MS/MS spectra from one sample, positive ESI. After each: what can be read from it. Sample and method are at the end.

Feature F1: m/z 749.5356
(577.5181,100) "C37H69O4+"
(749.5383,10) "C40H78O10P+ (precursor)"
(298.3448,4)
(184.0715,3)
(552.5068,2)
What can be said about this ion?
Likely formula C40H77O10P ([M+H]+, ion C40H78O10P+). A better scan would help confirm this. RT = 5.9 min

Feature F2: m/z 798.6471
(613.5551,100) "C41H73O3+"
(780.6378,84) "C45H87N3O5P+ (loss of H2O)"
(618.5796,29)
(739.4531,27)
(600.5627,15)
(184.0746,12)
(262.2502,11) "C13H32N3O2+"
(339.3012,7) "C20H39N2O2+"
(600.5886,7)
(618.6082,7)
(374.2611,6)
(361.2708,5)
(796.0290,5)
(655.5680,4)
Best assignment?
Ion formula probably C45H89N3O6P+. This ion alone may not settle the call. RT = 6.3 min

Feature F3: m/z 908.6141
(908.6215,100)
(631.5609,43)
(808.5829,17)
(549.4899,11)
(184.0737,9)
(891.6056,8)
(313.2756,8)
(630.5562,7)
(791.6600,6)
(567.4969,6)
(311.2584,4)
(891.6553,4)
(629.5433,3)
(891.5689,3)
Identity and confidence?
Ion formula probably C47H89NO13P+. The selected precursor is its M+2 isotope peak. RT = 6.3 min

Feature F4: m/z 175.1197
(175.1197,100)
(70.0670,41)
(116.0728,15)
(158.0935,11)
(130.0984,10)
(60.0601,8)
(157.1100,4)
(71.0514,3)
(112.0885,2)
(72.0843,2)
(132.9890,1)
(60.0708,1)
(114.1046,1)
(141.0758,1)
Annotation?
Ion formula probably C6H15N4O2+. A better scan would help confirm this. RT = 8.6 min

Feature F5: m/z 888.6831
(830.6946,100) "C52H95O5P+•"
(703.6550,85)
(689.6530,17)
(184.0714,13)
(880.6727,13)
(828.5150,10)
(858.6879,10)
(881.6998,9)
(801.5432,9)
(830.7532,8)
(885.8895,8)
(869.6980,7)
(667.7146,7) "C48H91+"
(691.6521,6)
Which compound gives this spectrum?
Ion formula probably C53H95NO7P+. RT = 8.7 min

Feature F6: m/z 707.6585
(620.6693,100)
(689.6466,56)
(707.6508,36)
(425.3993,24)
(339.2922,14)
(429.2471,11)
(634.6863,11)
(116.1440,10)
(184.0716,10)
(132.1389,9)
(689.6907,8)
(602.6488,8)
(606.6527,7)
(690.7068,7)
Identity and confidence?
Ion formula probably C45H87O5+. A better scan would help confirm this. RT = 9.7 min

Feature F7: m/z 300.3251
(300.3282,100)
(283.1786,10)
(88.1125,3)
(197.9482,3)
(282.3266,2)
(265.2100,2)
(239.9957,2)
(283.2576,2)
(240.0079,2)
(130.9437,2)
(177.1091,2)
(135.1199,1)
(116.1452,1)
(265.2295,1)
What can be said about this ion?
Fragments with one fitting formula: 88.1125 C5H14N+. RT = 10.5 min

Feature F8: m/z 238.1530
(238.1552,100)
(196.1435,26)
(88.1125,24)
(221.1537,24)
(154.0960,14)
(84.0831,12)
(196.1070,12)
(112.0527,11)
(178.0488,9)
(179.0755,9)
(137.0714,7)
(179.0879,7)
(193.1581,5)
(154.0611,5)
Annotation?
Neutral losses: C2H2O to 196.1435, C3H6 to 196.1070. Fragments with one fitting formula: 154.0611 C6H8N3O2+, 88.1125 C5H14N+. RT = 11.4 min

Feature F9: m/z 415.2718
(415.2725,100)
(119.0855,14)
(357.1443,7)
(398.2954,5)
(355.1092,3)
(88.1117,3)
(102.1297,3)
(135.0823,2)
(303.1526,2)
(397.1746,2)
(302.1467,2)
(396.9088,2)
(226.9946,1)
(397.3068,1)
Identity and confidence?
Fragments with one fitting formula: 119.0855 C9H11+, 88.1117 C5H14N+. RT = 11.8 min

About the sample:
Sample origin: Mus musculus
Sample metadata: time: 16 weeks of age; strain: C57BL/6; treatment: control diet; material: dorsal root ganglia
Project: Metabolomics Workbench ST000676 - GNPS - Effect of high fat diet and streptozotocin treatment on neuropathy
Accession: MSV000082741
